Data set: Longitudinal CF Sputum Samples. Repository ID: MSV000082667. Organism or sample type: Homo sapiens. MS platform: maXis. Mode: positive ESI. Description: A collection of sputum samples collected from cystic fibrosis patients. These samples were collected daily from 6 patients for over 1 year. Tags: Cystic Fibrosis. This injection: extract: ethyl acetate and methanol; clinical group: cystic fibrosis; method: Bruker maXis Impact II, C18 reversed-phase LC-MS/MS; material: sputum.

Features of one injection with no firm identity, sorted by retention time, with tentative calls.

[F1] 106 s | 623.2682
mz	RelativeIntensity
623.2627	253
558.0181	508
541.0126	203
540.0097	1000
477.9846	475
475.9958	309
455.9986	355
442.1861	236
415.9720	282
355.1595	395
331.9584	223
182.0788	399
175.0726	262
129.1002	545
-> Tentative composition C27H39N6O11+.

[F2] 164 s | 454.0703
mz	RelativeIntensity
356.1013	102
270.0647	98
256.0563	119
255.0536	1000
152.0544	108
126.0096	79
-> Tentative composition C13H20N5O9S2+.
Chance of each structure for C13H19N5O9S2 [M+H]+: 0.49 SQ 26, CC(NS(=O)(=O)O)C(NC(=O)C(=NOC(C)(C)C(=O)O)c1csc(N)n1)C(=O)O; 0.51 other
Peak formulas, by exact mass: 152.0544 C4H10NO5+; 356.1013 C13H18N5O5S+ (H2O4S lost)

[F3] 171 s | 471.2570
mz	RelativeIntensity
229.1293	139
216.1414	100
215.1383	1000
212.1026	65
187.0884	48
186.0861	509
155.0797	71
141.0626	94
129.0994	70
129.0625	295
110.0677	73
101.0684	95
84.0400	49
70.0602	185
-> Tentative composition C20H35N6O7+.
Peak formulas, by exact mass: 186.0861 C7H12N3O3+; 212.1026 C9H14N3O3+; 215.1383 C10H19N2O3+; 229.1293 C9H17N4O3+

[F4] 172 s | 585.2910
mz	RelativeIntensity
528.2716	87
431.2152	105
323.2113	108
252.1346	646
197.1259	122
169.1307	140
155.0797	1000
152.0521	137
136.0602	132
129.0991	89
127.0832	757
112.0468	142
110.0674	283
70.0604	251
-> C25H41N6O10+; most likely C25H40N6O10 as [M+H]+. No structure assigned.
Chance of each structure for C25H40N6O10 [M+H]+: 0.18 CC(C)C(NC(=O)C1CCCN1C(=O)C1CCCN1C(=O)CN)C(=O)NC(CO)C(=O)NC(CCC(=O)O)C(=O)O (in silico); 0.82 other
Peak formulas, by exact mass: 136.0602 C4H10NO4+; 155.0797 C5H9N5O+•; 197.1259 C8H15N5O+•; 252.1346 C12H18N3O3+; 323.2113 C21H27N2O+

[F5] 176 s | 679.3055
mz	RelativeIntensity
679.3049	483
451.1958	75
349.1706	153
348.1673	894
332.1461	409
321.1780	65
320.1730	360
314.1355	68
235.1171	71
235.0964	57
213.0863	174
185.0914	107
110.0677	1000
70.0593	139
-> Tentative composition C29H43N8O11+.
Chance of each structure for C29H42N8O11 [M+H]+: 0.11 CC(C)C(NC(=O)C1CCC(=O)N1)C(=O)NC(Cc1cnc[nH]1)C(=O)N1CCCC1C(=O)NC(CC(=O)O)C(=O)NC(C(=O)O)C(C)O (in silico); 0.89 other
Peak formulas, by exact mass: 185.0914 C8H13N2O3+; 213.0863 C9H13N2O4+; 679.3049 C29H43N8O11+ precursor

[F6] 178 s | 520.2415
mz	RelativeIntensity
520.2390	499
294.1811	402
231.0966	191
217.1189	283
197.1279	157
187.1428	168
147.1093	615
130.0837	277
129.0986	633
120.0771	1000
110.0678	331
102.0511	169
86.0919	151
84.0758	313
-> Unknown.

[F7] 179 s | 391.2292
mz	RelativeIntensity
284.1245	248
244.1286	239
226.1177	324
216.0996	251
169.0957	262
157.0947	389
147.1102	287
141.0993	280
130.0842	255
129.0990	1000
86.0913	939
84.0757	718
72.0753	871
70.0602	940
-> Not annotated.

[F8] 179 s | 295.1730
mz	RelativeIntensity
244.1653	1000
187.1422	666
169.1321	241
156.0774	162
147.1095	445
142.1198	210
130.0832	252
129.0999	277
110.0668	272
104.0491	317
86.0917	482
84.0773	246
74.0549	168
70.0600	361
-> No annotation.

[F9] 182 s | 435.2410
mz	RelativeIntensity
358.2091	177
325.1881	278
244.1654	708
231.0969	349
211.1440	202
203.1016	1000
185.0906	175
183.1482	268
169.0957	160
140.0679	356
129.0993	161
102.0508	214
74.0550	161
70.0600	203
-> Reads as magnesium adduct ion (MgC15H38N3O8Na+).

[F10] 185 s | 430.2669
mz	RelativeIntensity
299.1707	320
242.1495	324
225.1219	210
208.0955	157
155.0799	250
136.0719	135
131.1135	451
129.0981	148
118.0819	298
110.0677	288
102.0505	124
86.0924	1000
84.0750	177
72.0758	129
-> Tentative composition C19H36N5O6+.

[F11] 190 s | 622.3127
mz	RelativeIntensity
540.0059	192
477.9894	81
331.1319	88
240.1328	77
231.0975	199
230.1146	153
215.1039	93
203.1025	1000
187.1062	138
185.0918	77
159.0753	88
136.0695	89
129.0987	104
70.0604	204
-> Fragments with one fitting formula: 159.0753 C6H11N2O3+.

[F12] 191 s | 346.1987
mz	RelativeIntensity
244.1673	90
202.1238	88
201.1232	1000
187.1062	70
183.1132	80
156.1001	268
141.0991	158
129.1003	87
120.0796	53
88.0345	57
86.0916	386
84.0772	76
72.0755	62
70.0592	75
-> C15H28N3O6+; most likely C15H27N3O6 as [M+H]+. No structure assigned.
Chance of each structure for C15H27N3O6 [M+H]+: 0.15 Asp-Ile-Val, CCC(C)C(NC(=O)C(N)CC(=O)O)C(=O)NC(C(=O)O)C(C)C; 0.12 Asp-Leu-Val, CC(C)CC(NC(=O)C(N)CC(=O)O)C(=O)NC(C(=O)O)C(C)C; 0.73 other
Peak formulas, by exact mass: 183.1132 C9H15N2O2+ (C6H13NO4 lost); 187.1062 C8H15N2O3+ (C7H13NO3 lost); 201.1232 C9H17N2O3+ (C6H11NO3 lost)

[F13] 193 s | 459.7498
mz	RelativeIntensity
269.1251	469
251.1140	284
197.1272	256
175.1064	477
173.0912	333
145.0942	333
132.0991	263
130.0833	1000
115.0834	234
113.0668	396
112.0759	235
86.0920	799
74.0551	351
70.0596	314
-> Fragments with one fitting formula: 173.0912 C7H13N2O3+, 112.0759 C6H10NO+.

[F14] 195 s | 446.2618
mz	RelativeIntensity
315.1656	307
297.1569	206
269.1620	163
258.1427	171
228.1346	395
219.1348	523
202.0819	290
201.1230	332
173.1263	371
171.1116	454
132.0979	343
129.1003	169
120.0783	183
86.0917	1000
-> Tentative composition C19H36N5O7+.
Peak formulas, by exact mass: 171.1116 C8H15N2O2+; 201.1230 C9H17N2O3+; 202.0819 C7H12N3O4+; 219.1348 C9H19N2O4+; 228.1346 C10H18N3O3+; 258.1427 C11H20N3O4+ (C8H16N2O3 lost); 315.1656 C13H23N4O5+ (C6H13NO2 lost)

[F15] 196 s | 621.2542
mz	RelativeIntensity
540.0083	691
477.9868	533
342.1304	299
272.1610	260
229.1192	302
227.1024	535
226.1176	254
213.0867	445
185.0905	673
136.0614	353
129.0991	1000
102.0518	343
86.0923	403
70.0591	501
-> Tentative composition C27H37N6O11+. Likely class: Polypeptides. A better scan would help confirm this.
Peak formulas, by exact mass: 136.0614 C5H6N5+; 226.1176 C10H16N3O3+; 272.1610 C12H22N3O4+

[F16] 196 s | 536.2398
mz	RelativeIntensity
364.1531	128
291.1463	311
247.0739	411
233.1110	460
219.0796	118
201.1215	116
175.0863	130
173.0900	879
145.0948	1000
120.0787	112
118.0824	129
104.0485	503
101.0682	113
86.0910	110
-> Tentative composition C21H38N5O9S+.
Peak formulas, by exact mass: 104.0485 C7H6N+; 175.0863 C10H11N2O+; 233.1110 C13H17N2S+; 364.1531 C14H26N3O6S+ (C7H12N2O3 lost)

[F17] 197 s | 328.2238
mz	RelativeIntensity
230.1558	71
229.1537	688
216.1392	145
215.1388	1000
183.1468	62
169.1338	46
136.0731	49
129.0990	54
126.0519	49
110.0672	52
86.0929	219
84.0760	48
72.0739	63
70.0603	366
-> Tentatively Ile-Pro-Val, CCC(C)C(N)C(=O)N1CCCC1C(=O)NC(C(=O)O)C(C)C or a related isomer (C16H29N3O4, [M+H]+).
Chance of each structure for C16H29N3O4 [M+H]+: 0.27 Ile-Pro-Val, CCC(C)C(N)C(=O)N1CCCC1C(=O)NC(C(=O)O)C(C)C; 0.13 Leu-Pro-Val, CC(C)CC(N)C(=O)N1CCCC1C(=O)NC(C(=O)O)C(C)C; 0.60 other
Peak formulas, by exact mass: 169.1338 C9H17N2O+ (C7H13NO3 lost); 215.1388 C10H19N2O3+ (C6H11NO lost); 229.1537 C11H21N2O3+ (C5H9NO lost)

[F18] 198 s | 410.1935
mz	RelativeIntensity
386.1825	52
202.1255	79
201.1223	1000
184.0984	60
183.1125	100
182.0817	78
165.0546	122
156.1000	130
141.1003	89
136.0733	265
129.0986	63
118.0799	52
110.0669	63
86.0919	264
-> Tentatively Leu-Asp-Tyr, CC(C)CC(N)C(=O)NC(CC(=O)O)C(=O)NC(Cc1ccc(O)cc1)C(=O)O or a related isomer (C19H27N3O7, [M+H]+). A better scan would help confirm this.
Peak formulas, by exact mass: 165.0546 C9H9O3+; 182.0817 C9H12NO3+; 183.1125 C9H15N2O2+; 201.1223 C9H17N2O3+

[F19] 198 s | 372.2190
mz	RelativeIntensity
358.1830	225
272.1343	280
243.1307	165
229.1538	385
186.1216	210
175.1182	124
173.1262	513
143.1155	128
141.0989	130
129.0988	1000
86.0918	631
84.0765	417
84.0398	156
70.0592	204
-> No annotation.

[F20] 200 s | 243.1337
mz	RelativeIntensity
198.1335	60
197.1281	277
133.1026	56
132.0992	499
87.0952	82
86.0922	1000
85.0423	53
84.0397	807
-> Tentative composition C11H19N2O4+. A better scan would help confirm this. Some main peaks are unassigned, so the spectrum may be mixed.

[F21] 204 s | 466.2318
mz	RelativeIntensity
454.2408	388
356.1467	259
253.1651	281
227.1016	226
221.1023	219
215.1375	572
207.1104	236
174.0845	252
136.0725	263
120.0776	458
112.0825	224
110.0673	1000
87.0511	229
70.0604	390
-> Tentative composition C21H32N5O7+. A better scan would help confirm this.

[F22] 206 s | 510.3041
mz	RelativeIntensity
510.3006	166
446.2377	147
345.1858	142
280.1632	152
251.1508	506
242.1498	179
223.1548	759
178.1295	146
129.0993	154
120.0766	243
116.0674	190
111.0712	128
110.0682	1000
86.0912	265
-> C23H40N7O6+; most likely C23H39N7O6 as [M+H]+. No structure assigned.
Peak formulas, by exact mass: 178.1295 C5H16N5O2+; 242.1498 C11H20N3O3+; 345.1858 C13H25N6O5+ (C10H15NO lost); 446.2377 C22H32N5O5+ (CH8N2O lost); 510.3006 C23H40N7O6+ precursor

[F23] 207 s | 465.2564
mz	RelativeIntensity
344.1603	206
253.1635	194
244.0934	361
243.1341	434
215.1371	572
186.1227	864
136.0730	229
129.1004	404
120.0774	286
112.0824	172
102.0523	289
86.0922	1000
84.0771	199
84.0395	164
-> Not annotated.

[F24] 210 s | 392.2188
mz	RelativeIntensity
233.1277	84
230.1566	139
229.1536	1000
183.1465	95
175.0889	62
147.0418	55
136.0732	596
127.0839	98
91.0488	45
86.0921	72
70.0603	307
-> Tentatively Tyr-Pro-Ile, CCC(C)C(NC(=O)C1CCCN1C(=O)C(N)Cc1ccc(O)cc1)C(=O)O or a related isomer (C20H29N3O5, [M+H]+).
Chance of each structure for C20H29N3O5 [M+H]+: 0.11 Tyr-Pro-Ile, CCC(C)C(NC(=O)C1CCCN1C(=O)C(N)Cc1ccc(O)cc1)C(=O)O; 0.09 Tyr-Pro-Leu, CC(C)CC(NC(=O)C1CCCN1C(=O)C(N)Cc1ccc(O)cc1)C(=O)O; 0.80 other
Peak formulas, by exact mass: 229.1536 C11H21N2O3+ (C9H9NO2 lost); 233.1277 C13H17N2O2+ (C7H13NO3 lost)

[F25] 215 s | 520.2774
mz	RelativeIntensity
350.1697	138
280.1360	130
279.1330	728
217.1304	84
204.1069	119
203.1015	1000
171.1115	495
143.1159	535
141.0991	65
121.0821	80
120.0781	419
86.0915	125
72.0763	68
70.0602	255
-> C25H38N5O7+; most likely C25H37N5O7 as [M+H]+. No structure assigned.
Peak formulas, by exact mass: 171.1115 C8H15N2O2+; 203.1015 C8H15N2O4+; 279.1330 C14H19N2O4+; 350.1697 C17H24N3O5+ (C8H14N2O2 lost)

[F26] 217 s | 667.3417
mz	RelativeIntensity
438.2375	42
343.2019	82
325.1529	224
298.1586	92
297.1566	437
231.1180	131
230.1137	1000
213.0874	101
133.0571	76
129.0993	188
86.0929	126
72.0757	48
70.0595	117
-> Tentative composition C29H47N8O10+.
Peak formulas, by exact mass: 438.2375 C25H32N3O4+

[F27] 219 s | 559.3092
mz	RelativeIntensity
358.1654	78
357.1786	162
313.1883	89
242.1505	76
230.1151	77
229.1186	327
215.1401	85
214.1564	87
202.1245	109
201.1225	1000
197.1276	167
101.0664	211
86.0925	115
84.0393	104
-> C24H43N6O9+; most likely C24H42N6O9 as [M+H]+. No structure assigned.
Peak formulas, by exact mass: 197.1276 C10H17N2O2+; 201.1225 C9H17N2O3+; 357.1786 C17H27NO7+•

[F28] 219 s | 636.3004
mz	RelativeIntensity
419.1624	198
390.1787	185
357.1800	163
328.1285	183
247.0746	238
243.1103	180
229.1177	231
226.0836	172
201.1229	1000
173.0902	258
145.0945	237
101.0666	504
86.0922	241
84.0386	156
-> C28H42N7O10+; most likely C28H41N7O10 as [M+H]+. No structure assigned.
Peak formulas, by exact mass: 201.1229 C9H17N2O3+; 226.0836 C10H8N7+; 247.0746 C17H11O2+; 357.1800 C20H25N2O4+; 419.1624 C17H27N2O10+

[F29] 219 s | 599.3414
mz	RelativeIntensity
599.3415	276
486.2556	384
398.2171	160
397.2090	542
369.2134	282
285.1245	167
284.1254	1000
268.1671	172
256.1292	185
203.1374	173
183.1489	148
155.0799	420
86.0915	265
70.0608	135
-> C27H47N6O9+; most likely C27H46N6O9 as [M+H]+. No structure assigned.
Peak formulas, by exact mass: 155.0799 C5H9N5O+•; 183.1489 C10H19N2O+; 256.1292 C11H18N3O4+; 398.2171 C20H32NO7+; 599.3415 C27H47N6O9+ precursor
